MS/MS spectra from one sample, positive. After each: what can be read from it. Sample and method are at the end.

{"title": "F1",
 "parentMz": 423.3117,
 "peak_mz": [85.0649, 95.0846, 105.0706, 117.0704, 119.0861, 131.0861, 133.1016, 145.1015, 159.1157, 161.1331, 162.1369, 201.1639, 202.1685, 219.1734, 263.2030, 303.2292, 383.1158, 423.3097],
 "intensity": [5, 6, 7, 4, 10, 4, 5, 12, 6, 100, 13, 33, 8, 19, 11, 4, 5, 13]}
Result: Peaks explained: 219.1734 C15H23O+, 201.1639 C15H21+, 161.1331 C12H17+, 145.1015 C11H13+, 119.0861 C9H11+, 105.0706 C8H9+. Ion formula probably C25H43O5+. tR 467 s.

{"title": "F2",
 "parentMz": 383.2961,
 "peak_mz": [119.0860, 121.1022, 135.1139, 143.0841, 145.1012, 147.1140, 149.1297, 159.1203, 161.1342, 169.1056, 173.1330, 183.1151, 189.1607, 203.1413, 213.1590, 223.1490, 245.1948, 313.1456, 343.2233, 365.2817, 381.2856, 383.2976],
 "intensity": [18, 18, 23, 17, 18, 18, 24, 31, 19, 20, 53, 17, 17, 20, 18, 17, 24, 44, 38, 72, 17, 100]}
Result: Low-mass fragments fit 173.1330 C13H17+, 145.1012 C11H13+, 119.0860 C9H11+. tR 467 s.

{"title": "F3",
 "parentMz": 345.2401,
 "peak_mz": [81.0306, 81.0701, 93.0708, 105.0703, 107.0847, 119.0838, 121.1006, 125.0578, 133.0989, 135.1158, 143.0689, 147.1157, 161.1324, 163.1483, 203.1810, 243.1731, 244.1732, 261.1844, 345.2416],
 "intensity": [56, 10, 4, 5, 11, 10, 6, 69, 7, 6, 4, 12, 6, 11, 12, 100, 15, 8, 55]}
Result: Main product ions: 125.0578 C5H10NaO2+, 81.0306 C3H6NaO+. C20H34NaO3+; most likely C20H34O3 as [M+Na]+. No structure assigned. tR 477 s.
Candidates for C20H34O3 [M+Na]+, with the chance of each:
- 0.11 CC(C)CC(=O)OC1CC2(C)OC(C)(C)C1CC1C(C)CCC12
- 0.05 CC1=CCC2(C)CCC(O)(C(C)C)C2C(OC(=O)CC(C)C)C1
- 0.04 CCC(C)C(=O)OC(C)(C)C12CC3CC(C1)C(C(C)(C)O)(C3)C2
- 0.80 not listed

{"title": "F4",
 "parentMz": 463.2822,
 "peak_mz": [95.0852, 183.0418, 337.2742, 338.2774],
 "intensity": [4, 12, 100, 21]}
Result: Assigned ions: 337.2742 C21H37O3+, 183.0418 C5H12O5P+. Tentatively CCCCCC=CCC=CCCCCCCCC(=O)OCC(O)COP(=O)(O)OCC or a related isomer (C23H43O7P, [M+H]+). Likely class: Glycerophospholipids. tR 478 s.
Candidates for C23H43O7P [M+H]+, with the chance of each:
- 0.41 CCCCCC=CCC=CCCCCCCCC(=O)OCC(O)COP(=O)(O)OCC
- 0.05 CCCCCC=CCC=CCCCCCCCC(=O)OC(CO)COP(=O)(O)OCC (in silico)
- 0.54 not listed

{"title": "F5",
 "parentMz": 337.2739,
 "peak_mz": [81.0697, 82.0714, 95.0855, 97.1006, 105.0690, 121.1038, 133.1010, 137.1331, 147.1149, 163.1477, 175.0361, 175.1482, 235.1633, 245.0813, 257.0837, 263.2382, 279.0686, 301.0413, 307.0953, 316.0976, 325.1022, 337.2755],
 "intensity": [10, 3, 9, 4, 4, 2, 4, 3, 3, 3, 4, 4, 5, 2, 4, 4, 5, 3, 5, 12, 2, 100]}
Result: Fragments: 133.1010 C10H13+, 97.1006 C7H13+, 95.0855 C7H11+, 81.0697 C6H9+. Composition C21H37O3+; not identified further. tR 479 s.

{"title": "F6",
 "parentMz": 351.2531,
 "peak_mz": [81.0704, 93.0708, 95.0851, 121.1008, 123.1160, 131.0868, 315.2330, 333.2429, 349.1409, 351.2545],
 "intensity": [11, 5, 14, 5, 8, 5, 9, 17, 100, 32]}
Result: Losses from the precursor: H2O to 333.2429. Peaks explained: 333.2429 C21H33O3+, 95.0851 C7H11+, 81.0704 C6H9+. C21H35O4+; most likely C21H34O4 as [M+H]+. No structure assigned. tR 480 s.

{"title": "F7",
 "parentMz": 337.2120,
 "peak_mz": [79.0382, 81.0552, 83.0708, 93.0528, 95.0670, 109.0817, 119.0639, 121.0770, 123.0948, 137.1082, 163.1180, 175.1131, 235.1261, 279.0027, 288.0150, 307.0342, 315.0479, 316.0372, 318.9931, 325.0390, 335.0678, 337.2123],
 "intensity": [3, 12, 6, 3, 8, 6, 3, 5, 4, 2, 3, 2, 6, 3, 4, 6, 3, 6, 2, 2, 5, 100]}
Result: Low-mass fragments fit 79.0382 C2H7O3+. tR 480 s.

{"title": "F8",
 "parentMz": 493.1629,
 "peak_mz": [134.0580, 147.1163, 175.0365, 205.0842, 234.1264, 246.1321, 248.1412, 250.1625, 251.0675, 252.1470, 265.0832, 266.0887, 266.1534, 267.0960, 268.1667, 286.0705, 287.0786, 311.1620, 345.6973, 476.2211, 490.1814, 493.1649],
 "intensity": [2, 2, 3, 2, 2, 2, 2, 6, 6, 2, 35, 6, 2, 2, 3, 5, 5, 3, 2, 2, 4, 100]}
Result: C29H26NaO6+; most likely C29H26O6 as [M+Na]+. No structure assigned. A better scan would help confirm this. tR 485 s.

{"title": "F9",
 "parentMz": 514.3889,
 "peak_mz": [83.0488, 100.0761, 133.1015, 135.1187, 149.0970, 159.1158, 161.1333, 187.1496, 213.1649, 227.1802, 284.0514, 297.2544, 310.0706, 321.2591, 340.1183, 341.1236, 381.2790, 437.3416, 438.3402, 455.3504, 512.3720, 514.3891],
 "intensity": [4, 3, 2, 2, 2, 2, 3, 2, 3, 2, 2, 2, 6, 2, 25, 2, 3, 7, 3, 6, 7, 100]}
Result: Assigned ions: 455.3504 C30H47O3+, 437.3416 C30H45O2+, 161.1333 C12H17+, 83.0488 C5H7O+. Ion formula probably C32H52NO4+. tR 487 s.

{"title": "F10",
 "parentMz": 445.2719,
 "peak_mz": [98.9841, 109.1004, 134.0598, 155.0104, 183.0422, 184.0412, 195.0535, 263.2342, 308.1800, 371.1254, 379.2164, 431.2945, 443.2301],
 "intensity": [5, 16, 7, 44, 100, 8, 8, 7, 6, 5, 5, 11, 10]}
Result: Ion formula probably C22H41N2O5S+. A better scan would help confirm this. tR 488 s.

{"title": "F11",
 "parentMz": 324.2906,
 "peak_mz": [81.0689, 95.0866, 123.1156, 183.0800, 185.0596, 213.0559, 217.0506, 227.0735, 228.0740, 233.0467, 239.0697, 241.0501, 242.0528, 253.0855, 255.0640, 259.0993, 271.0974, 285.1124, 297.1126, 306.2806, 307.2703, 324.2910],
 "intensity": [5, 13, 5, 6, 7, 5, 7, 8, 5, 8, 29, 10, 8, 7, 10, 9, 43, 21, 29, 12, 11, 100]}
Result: Losses from the precursor: H2O to 306.2806. Composition C20H38NO2+; not identified further. A better scan would help confirm this. tR 489 s.

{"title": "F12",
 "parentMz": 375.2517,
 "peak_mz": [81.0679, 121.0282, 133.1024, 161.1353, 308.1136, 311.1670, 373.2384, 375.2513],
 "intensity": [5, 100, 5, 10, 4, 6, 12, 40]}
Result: Tentative formulas, best first: C23H35O4+ (31% of fragment height). tR 493 s.

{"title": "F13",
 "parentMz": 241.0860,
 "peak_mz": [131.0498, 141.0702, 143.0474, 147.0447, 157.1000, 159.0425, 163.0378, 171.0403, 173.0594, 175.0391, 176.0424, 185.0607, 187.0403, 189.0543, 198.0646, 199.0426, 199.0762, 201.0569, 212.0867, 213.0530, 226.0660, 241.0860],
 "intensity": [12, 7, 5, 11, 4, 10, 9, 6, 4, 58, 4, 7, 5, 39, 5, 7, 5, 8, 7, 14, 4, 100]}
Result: Losses from the precursor: C6H6 to 163.0378. Ion formula probably C15H13O3+. May be an in-source fragment. tR 497 s.

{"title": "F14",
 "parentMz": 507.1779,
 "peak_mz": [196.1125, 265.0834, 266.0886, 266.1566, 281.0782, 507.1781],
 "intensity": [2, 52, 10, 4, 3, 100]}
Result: Ion formula probably C30H28NaO6+. A better scan would help confirm this. tR 497 s.

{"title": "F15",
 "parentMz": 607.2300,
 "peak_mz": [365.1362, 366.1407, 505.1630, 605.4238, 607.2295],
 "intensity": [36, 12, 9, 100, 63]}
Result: Ion formula probably C35H36NaO8+. tR 497 s.

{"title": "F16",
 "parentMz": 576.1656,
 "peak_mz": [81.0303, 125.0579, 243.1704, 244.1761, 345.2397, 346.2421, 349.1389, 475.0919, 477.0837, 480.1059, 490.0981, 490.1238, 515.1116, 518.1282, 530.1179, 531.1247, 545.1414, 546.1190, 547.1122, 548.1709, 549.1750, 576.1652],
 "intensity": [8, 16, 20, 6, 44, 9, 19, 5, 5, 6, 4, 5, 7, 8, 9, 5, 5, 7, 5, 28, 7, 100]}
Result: Losses from the precursor: CO to 548.1709. tR 498 s.

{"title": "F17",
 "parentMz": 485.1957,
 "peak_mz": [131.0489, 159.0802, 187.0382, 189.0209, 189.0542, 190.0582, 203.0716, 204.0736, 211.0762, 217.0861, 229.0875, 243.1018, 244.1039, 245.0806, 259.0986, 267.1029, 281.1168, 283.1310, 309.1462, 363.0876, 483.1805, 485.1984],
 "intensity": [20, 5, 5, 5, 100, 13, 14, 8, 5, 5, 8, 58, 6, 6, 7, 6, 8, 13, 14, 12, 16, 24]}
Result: Main product ions: 363.0876 C21H15O6+, 243.1018 C15H15O3+, 189.0542 C11H9O3+, 131.0489 C9H7O+. Ion formula probably C30H29O6+. Likely class: Coumarins and derivatives. tR 499 s.

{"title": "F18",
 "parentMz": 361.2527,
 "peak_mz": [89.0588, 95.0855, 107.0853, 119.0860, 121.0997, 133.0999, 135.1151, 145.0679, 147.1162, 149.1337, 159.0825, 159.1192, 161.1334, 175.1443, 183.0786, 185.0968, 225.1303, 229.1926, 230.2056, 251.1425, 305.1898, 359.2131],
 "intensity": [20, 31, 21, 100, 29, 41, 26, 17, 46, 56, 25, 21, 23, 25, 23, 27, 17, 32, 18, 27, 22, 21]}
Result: Losses from the precursor: C4H8 to 305.1898. Low-mass fragments fit 147.1162 C11H15+, 119.0860 C9H11+, 107.0853 C8H11+, 95.0855 C7H11+. tR 500 s.

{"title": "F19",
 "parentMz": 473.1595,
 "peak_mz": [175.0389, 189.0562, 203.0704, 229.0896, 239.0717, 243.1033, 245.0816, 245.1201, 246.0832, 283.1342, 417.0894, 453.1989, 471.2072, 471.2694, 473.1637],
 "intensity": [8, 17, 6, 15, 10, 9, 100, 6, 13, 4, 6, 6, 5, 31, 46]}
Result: Main product ions: 283.1342 C18H19O3+, 245.0816 C14H13O4+, 203.0704 C12H11O3+, 175.0389 C10H7O3+. Ion formula probably C28H25O7+. tR 503 s.

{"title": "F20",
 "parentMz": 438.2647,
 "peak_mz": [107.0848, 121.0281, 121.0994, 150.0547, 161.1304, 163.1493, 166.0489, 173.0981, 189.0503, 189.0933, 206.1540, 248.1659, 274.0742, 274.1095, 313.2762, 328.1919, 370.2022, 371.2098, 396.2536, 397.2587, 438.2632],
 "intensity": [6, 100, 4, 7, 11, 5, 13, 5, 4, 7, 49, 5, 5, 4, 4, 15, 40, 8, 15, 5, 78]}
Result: Losses from the precursor: C2H2O to 396.2536, C5H8 to 370.2022. Main product ions: 370.2022 C22H28NO4+, 206.1540 C13H20NO+, 121.0281 C7H5O2+. Ion formula probably C27H36NO4+. tR 504 s.

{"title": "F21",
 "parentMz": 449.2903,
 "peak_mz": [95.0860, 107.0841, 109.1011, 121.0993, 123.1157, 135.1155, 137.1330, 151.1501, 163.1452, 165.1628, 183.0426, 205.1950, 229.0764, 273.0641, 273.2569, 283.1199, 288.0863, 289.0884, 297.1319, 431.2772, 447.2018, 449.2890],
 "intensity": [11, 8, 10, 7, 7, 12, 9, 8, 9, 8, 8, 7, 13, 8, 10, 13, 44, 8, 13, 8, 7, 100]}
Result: Losses from the precursor: C6H8O6 to 273.2569. Peaks explained: 297.1319 C15H21O6+, 273.2569 C20H33+, 109.1011 C8H13+, 95.0860 C7H11+. Ion formula probably C26H41O6+. tR 506 s.

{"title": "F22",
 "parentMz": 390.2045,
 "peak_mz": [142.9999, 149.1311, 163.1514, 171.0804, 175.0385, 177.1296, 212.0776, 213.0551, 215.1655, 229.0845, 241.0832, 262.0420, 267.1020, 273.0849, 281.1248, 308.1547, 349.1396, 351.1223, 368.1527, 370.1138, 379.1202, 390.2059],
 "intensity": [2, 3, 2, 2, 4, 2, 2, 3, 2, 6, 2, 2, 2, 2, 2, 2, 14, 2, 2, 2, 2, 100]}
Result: Composition C23H29NNaO3+; not identified further. Another ion of the same compound would help confirm this. tR 506 s.

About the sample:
Species: Citrus sinensis
Mass spectrometer: maXis 4G
Preparation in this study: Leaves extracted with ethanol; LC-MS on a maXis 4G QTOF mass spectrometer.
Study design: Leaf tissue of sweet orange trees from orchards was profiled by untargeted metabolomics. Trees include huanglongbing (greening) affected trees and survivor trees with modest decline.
This injection: method: maXis 4G LC-MS; extract: ethanol; material: leaf
Title: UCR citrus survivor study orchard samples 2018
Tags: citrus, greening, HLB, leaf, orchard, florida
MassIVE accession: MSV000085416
